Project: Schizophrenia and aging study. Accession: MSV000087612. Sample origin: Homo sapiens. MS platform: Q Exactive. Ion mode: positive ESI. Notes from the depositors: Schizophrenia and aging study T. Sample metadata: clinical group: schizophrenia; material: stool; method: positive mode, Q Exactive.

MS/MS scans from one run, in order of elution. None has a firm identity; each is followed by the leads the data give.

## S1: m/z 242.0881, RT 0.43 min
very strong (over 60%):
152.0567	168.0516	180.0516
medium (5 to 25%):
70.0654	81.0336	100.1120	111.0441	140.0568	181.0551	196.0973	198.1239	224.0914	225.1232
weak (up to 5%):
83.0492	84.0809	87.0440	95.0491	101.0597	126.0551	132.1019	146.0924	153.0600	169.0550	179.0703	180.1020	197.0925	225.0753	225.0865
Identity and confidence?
Assigned ions: 180.0516 C6H6N5O2+, 168.0516 C5H6N5O2+. [M+H]+ of C8H11N5O4; best candidate, uncertain: Nc1nc2c([nH]c(=O)n2COCCO)c(=O)[nH]1. Class: Imidazopyrimidines. Estimated probability 0.53.
Candidates for C8H11N5O4 [M+H]+, with the chance of each: Nc1nc2c([nH]c(=O)n2COCCO)c(=O)[nH]1: 53%; not listed: 47%

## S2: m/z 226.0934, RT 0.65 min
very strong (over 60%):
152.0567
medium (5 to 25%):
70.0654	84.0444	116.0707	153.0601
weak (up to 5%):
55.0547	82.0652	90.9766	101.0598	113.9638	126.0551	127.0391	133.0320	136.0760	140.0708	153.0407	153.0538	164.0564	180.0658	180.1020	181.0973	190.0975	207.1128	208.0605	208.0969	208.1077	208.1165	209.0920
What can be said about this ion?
Main product ions: 152.0567 C5H6N5O+, 116.0707 C5H10NO2+. Tentatively Acyclovir, Nc1nc(O)c2ncn(COCCO)c2n1 or a related isomer (C8H11N5O3, [M+H]+). Class: Imidazopyrimidines. Estimated probability 0.58.
Candidates for C8H11N5O3 [M+H]+, with the chance of each: Acyclovir, Nc1nc(O)c2ncn(COCCO)c2n1: 34%; 2-amino-7-(2-hydroxyethoxymethyl)-1H-purin-6-one, Nc1nc2ncn(COCCO)c2c(=O)[nH]1: 10%; 2-amino-1-(2-hydroxyethoxymethyl)-7H-purin-6-one, Nc1nc2nc[nH]c2c(=O)n1COCCO: 3%; not listed: 53%

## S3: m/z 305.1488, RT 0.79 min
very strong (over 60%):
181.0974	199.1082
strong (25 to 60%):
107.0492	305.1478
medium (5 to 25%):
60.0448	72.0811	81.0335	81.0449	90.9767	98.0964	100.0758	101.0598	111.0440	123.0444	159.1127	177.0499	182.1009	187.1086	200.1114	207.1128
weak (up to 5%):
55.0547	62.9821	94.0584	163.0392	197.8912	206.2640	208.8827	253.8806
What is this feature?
Formula candidates: C16H21N2O4+ 0.20. Low-mass fragments fit 159.1127 C7H15N2O2+, 107.0492 C7H7O+, 101.0598 C5H9O2+, 98.0964 C6H12N+, 72.0811 C4H10N+.

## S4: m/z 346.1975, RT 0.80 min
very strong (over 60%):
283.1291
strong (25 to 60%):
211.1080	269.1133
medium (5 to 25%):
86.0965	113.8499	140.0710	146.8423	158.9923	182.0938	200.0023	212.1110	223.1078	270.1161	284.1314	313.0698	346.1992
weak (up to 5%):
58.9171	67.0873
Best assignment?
Likely formula C15H27N3O6 ([M+H]+, ion C15H28N3O6+). A better scan would help confirm this. Estimated probability 0.77.
Candidates for C15H27N3O6 [M+H]+, with the chance of each: Val-Leu-Asp, CC(C)CC(NC(=O)C(N)C(C)C)C(=O)NC(CC(=O)O)C(=O)O: 8%; Val-Ile-Asp, CCC(C)C(NC(=O)C(N)C(C)C)C(=O)NC(CC(=O)O)C(=O)O: 4%; not listed: 88%

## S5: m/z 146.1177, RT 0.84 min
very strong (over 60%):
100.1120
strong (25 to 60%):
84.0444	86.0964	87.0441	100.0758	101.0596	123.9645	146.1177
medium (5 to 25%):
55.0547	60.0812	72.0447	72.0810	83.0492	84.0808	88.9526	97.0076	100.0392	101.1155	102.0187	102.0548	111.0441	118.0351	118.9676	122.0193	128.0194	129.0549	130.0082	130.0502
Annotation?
The ion is C7H16NO2+. A better scan would help confirm this. Estimated probability 0.97.

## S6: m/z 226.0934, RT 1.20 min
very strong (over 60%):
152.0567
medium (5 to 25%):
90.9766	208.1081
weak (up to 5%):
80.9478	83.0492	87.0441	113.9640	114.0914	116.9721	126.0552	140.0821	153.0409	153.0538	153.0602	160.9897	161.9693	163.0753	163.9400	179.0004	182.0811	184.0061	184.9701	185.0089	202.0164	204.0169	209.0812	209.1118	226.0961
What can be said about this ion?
Likely formula C8H11N5O3 ([M+H]+, ion C8H12N5O3+). The call may need more than this one scan. Estimated probability 0.70.
Candidates for C8H11N5O3 [M+H]+, with the chance of each: Acyclovir, Nc1nc(O)c2ncn(COCCO)c2n1: 50%; 2-amino-7-(2-hydroxyethoxymethyl)-1H-purin-6-one, Nc1nc2ncn(COCCO)c2c(=O)[nH]1: 7%; not listed: 43%

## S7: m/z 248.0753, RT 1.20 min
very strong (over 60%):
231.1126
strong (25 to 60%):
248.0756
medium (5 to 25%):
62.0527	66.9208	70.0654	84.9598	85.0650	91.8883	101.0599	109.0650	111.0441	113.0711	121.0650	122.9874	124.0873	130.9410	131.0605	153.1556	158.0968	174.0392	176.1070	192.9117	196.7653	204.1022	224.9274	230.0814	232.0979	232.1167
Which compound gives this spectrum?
Low-mass fragments fit 124.0873 C6H10N3+, 113.0711 C5H9N2O+, 111.0441 C6H7O2+, 109.0650 C7H9O+, 85.0650 C5H9O+.

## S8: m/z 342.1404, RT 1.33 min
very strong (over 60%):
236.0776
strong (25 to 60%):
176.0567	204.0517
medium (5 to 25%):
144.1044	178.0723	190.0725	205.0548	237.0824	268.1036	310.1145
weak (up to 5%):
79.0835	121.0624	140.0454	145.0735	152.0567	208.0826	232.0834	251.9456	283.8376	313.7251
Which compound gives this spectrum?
Precursor loses CH4O to 310.1145.

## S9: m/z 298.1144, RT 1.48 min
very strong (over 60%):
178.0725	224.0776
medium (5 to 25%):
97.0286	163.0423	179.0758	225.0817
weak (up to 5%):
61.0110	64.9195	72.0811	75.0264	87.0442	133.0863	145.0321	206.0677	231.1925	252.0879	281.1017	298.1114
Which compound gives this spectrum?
Peaks explained: 224.0776 C8H10N5O3+, 206.0677 C8H8N5O2+, 178.0725 C7H8N5O+, 97.0286 C5H5O2+. Best ion formula, uncertain: C11H16N5O5+. Estimated probability 0.82.

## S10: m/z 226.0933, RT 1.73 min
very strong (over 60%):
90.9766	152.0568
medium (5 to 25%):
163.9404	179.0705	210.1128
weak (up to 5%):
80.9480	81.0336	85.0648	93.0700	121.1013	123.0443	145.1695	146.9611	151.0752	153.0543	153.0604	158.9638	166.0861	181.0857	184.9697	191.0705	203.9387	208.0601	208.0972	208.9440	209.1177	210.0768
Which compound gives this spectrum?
[M+H]+ of C8H11N5O3; best candidate, uncertain: Acyclovir, Nc1nc(O)c2ncn(COCCO)c2n1. Class: Imidazopyrimidines. Estimated probability 0.58.
Candidates for C8H11N5O3 [M+H]+, with the chance of each: Acyclovir, Nc1nc(O)c2ncn(COCCO)c2n1: 58%; not listed: 42%

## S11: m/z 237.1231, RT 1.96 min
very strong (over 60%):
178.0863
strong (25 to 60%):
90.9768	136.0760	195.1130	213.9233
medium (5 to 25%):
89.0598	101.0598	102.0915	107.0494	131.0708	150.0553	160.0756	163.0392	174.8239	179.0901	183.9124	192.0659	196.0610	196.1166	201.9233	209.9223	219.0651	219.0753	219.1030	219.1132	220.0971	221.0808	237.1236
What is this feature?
Assigned ions: 195.1130 C10H15N2O2+, 178.0863 C10H12NO2+, 136.0760 C8H10NO+. Likely formula C12H16N2O3 ([M+H]+, ion C12H17N2O3+). Estimated probability 0.83.
Candidates for C12H16N2O3 [M+H]+, with the chance of each: N1-Acetyl-5-methoxykynuramine, COc1ccc(N)c(C(=O)CCNC(C)=O)c1: 33%; not listed: 67%

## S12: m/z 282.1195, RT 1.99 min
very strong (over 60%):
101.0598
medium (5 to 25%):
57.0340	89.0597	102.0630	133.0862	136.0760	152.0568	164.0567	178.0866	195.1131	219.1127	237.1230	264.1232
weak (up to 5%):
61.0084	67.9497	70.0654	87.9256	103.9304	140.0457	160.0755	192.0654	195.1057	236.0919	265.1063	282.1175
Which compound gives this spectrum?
Peaks explained: 195.1131 C10H15N2O2+, 101.0598 C5H9O2+, 89.0597 C4H9O2+. Tentatively 2-[(2-amino-6-oxo-1H-purin-9-yl)methoxy]ethyl propanoate, CCC(=O)OCCOCn1cnc2c(=O)[nH]c(N)nc21 or a related isomer (C11H15N5O4, [M+H]+). Class: Imidazopyrimidines. Estimated probability 0.51.
Candidates for C11H15N5O4 [M+H]+, with the chance of each: 2-[(2-amino-6-oxo-1H-purin-9-yl)methoxy]ethyl propanoate, CCC(=O)OCCOCn1cnc2c(=O)[nH]c(N)nc21: 43%; 4-[(2-amino-6-oxo-1H-purin-9-yl)methoxy]-5-hydroxypentanal, Nc1nc2c(ncn2COC(CO)CCC=O)c(=O)[nH]1: 3%; not listed: 54%

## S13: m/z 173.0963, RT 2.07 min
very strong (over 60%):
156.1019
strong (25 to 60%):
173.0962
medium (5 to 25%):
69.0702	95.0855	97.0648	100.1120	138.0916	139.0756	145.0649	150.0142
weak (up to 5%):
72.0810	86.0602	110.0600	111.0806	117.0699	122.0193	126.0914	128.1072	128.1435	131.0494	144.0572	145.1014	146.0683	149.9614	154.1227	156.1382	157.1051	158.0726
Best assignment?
The ion is C12H13O+. May be an in-source fragment. Some main peaks are unassigned, so the spectrum may be mixed.

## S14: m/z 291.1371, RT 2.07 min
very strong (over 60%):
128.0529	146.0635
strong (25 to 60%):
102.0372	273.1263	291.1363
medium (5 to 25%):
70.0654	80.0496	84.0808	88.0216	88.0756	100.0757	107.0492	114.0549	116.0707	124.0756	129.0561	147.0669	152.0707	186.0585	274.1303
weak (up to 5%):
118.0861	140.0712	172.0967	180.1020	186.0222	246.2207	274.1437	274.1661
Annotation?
Best ion formula, uncertain: C12H23N2O4S+. This ion alone may not settle the call. Estimated probability 0.71.

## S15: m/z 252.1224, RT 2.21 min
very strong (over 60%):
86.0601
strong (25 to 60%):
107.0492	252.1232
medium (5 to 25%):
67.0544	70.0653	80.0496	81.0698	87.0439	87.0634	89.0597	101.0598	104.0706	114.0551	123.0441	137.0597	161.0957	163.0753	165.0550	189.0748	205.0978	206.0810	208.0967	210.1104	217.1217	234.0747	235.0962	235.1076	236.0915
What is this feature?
Fragment formulas: 236.0915 C12H14NO4+, 208.0967 C11H14NO3+, 206.0810 C11H12NO3+, 107.0492 C7H7O+, 104.0706 C4H10NO2+, 86.0601 C4H8NO+. Best ion formula, uncertain: C13H18NO4+. Estimated probability 0.51.
